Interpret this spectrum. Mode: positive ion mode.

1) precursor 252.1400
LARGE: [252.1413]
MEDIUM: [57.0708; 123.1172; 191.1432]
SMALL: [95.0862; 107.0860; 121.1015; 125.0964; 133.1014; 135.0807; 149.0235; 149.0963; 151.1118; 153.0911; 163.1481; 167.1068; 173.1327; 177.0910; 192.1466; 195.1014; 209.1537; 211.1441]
Fragments with one fitting formula: 173.1327 C13H17+, 163.1481 C12H19+, 107.0860 C8H11+, 57.0708 C4H9+. No confident formula. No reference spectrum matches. RT = 15.7 min

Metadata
Sample origin: Theonella swinhoei
Acquired on: Q Exactive
Sample metadata: strain: yellow chemotype
Title: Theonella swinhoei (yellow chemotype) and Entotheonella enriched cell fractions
